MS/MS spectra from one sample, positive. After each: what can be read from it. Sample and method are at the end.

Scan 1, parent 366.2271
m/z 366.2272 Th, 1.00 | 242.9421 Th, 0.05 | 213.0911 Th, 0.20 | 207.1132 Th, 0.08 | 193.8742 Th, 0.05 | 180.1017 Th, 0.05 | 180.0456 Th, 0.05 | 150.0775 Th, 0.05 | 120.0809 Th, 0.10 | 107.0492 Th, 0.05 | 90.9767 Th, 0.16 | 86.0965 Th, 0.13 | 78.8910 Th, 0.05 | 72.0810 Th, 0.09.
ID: Small ions: 120.0809 C8H10N+, 86.0965 C5H12N+, 72.0810 C4H10N+. Elutes at 171 s.

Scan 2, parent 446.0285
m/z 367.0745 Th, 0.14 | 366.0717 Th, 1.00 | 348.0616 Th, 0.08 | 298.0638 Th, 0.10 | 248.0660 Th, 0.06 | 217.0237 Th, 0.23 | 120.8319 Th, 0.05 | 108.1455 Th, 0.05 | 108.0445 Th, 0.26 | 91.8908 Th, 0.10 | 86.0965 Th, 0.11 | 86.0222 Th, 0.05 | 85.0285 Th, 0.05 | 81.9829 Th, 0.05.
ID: Losses from the precursor: SO3 to 366.0717. Small ions: 108.0445 C6H6NO+, 86.0965 C5H12N+. Elutes at 186 s.

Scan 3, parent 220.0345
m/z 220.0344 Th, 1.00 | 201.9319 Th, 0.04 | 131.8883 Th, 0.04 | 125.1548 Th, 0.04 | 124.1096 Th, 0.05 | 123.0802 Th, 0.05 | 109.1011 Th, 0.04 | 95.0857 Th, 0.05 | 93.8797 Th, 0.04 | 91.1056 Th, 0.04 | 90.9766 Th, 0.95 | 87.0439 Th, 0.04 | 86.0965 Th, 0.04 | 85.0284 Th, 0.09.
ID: Small ions: 85.0284 C4H5O2+. Elutes at 187 s.

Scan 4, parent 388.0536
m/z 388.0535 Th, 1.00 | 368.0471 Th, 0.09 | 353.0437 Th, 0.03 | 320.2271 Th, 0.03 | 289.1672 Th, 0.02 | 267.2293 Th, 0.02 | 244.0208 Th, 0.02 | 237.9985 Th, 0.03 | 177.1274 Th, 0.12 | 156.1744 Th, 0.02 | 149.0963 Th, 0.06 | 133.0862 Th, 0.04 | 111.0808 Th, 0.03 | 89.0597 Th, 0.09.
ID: Losses from the precursor: HF to 368.0471. Best ion formula, uncertain: C16H13F2N3NaO3S+. Another ion of the same compound would help confirm this. Elutes at 192 s.

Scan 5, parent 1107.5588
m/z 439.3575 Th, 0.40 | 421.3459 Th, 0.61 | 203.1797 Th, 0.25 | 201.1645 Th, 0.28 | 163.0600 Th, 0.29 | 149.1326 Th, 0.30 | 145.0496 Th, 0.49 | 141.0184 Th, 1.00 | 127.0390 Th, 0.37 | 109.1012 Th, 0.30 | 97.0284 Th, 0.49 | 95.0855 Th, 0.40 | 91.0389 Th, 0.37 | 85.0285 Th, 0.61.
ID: Tentatively CC1(C)CC2C3=CCC4C5(C)CCC(OC6OC(C(=O)O)C(O)C(O)C6OC6OC(CO)C(O)C(O)C6OC6OC(CO)C(O)C(O)C6O)C(C)(CO)C5CCC4(C)C3(C)CCC2(C)C(OC2OCC(O)C(O)C2O)C1O or a related isomer (C53H86O24, [M+H]+). Class: Prenol lipids. Elutes at 195 s.
Chance of each structure for C53H86O24 [M+H]+: Soyasaponin A2, CC1(C)CC2C3=CCC4C5(C)CCC(OC6OC(C(=O)O)C(O)C(O)C6OC6OC(CO)C(O)C(O)C6O)C(C)(CO)C5CCC4(C)C3(C)CCC2(C)C(OC2OCC(O)C(OC3OC(CO)C(O)C(O)C3O)C2O)C1O (0.30); CC1(C)CC2C3=CCC4C5(C)CCC(OC6OC(C(=O)O)C(O)C(O)C6OC6OC(CO)C(O)C(O)C6O)C(C)(CO)C5CCC4(C)C3(C)CCC2(C)C(OC2OCC(O)C(O)C2OC2OC(CO)C(O)C(O)C2O)C1O (0.12); CC1(C)CC2C3=CCC4C5(C)CCC(OC6OC(C(=O)O)C(O)C(O)C6OC6OC(CO)C(O)C(O)C6OC6OC(CO)C(O)C(O)C6O)C(C)(CO)C5CCC4(C)C3(C)CCC2(C)C(OC2OCC(O)C(O)C2O)C1O (0.06); CC1(C)CC(O)C2(CO)C(O)CC3(C)C(=CCC4C5(C)CCC(OC6OC(C(=O)O)C(O)C(OC7OCC(O)C(O)C7OC7OC(CO)C(O)C(O)C7O)C6OC6OC(CO)C(O)C(O)C6O)C(C)(C)C5CCC43C)C2C1 (0.06); not listed (0.46)

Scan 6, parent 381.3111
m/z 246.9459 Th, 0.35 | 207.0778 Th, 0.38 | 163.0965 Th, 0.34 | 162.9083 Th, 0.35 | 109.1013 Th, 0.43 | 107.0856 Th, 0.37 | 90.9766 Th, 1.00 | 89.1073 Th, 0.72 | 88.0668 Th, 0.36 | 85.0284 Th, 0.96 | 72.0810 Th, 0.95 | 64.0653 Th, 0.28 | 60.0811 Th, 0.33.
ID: Likely formula C22H40N2O3 ([M+H]+, ion C22H41N2O3+). A better scan would help confirm this. Elutes at 218 s.

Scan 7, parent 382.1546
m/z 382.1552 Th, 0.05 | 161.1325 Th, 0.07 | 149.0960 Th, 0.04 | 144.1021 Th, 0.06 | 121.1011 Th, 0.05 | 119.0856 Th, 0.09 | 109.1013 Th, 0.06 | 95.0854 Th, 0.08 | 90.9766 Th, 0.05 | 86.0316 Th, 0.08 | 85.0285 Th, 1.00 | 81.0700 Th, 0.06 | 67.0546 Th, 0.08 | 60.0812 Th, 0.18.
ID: Tentative formulas, best first: C24H20N3O2+ 0.53. If right, neutral C24H19N3O2, [M+H]+. Under C24H20N3O2+: peaks explained: 119.0856 C9H11+, 95.0854 C7H11+, 85.0285 C4H5O2+, 67.0546 C5H7+. Elutes at 231 s.

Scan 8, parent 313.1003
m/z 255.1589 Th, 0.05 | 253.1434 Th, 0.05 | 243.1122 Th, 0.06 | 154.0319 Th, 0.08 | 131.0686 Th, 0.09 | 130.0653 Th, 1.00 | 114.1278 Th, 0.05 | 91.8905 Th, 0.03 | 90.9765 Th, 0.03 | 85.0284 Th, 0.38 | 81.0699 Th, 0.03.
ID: Tentative formulas, best first: C17H17N2O2S+ 0.73; C11H18N2NaO7+ 0.26. If right, neutral C17H16N2O2S, [M+H]+. Under C17H17N2O2S+: main product ions: 130.0653 C9H8N+, 85.0284 C4H5O2+. Elutes at 231 s.

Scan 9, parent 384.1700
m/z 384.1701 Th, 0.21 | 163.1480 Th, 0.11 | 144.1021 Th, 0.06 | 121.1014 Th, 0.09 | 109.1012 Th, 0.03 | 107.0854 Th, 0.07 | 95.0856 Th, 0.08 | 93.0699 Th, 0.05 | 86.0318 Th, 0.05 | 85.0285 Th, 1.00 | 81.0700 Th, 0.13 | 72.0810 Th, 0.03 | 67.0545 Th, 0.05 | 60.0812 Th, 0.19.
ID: Small ions: 85.0285 C4H5O2+, 81.0700 C6H9+, 60.0812 C3H10N+. Tentative formulas, best first: C24H22N3O2+ 0.15. Elutes at 247 s.

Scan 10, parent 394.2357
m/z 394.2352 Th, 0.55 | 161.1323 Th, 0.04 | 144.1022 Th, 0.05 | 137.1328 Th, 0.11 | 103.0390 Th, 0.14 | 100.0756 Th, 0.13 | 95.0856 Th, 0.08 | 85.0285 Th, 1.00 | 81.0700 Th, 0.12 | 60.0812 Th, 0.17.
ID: Small ions: 103.0390 C4H7O3+, 85.0285 C4H5O2+, 60.0812 C3H10N+. Elutes at 250 s.

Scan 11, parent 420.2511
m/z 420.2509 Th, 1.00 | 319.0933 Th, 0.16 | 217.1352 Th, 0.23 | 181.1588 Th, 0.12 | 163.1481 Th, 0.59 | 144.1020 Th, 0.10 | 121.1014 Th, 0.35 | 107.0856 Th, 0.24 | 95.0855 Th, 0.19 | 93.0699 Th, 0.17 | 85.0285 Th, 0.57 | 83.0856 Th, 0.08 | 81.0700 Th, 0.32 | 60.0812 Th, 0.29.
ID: Small ions: 163.1481 C12H19+, 121.1014 C9H13+, 85.0285 C4H5O2+. Tentative formulas, best first: C20H39NO6P+ 0.30. Elutes at 267 s.

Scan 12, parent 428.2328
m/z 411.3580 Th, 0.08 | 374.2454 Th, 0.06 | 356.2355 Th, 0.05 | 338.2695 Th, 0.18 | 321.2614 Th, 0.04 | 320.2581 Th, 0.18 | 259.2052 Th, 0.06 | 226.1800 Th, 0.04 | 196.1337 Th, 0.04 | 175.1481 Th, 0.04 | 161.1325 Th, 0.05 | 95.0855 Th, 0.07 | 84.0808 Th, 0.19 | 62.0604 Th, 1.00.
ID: Small ions: 95.0855 C7H11+, 84.0808 C5H10N+, 62.0604 C2H8NO+. Elutes at 271 s.

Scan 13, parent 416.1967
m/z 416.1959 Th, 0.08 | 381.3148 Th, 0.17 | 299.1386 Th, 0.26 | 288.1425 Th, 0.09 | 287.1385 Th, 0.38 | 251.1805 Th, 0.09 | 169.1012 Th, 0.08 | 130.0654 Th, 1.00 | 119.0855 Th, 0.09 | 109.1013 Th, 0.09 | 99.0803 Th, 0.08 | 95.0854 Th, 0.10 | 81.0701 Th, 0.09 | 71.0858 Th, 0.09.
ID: Best ion formula, uncertain: C25H26N3O3+. Elutes at 275 s.
Chance of each structure for C25H25N3O3 [M+H]+: Aszonalenin A, C=CC(C)(C)C12CC3C(O)=Nc4ccccc4C(=O)N3C1N(C(C)=O)c1ccccc12 (0.19); not listed (0.81)

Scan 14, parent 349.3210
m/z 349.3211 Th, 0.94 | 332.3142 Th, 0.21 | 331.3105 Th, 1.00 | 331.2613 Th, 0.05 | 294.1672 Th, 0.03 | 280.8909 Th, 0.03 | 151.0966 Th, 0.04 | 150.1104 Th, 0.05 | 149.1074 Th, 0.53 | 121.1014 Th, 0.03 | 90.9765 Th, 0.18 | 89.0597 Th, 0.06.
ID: Losses from the precursor: H2O to 331.3105. Tentative formulas, best first: C22H41N2O+ 0.86. If right, neutral C22H40N2O, [M+H]+. Under C22H41N2O+: fragment formulas: 331.3105 C22H39N2+, 149.1074 C9H13N2+. Elutes at 314 s.

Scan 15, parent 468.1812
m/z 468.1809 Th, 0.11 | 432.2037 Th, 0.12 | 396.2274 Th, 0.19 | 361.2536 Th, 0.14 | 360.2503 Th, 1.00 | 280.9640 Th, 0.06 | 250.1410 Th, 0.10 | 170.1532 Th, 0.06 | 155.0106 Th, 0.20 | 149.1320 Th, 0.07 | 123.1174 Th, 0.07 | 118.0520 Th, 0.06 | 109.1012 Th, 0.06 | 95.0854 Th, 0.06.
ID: Losses from the precursor: HCl to 432.2037. Small ions: 149.1320 C11H17+, 123.1174 C9H15+, 95.0854 C7H11+. Elutes at 320 s.

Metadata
Sample origin: Homo sapiens
Instrument: Q Exactive
Preparation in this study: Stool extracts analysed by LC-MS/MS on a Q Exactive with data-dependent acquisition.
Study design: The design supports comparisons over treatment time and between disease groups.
This injection: material: feces; time: week 1; clinical group: Crohn's disease
Study: Untargeted Metabolomics Samples UCSD
Tags: untargeted metabolomics, LCMS
MassIVE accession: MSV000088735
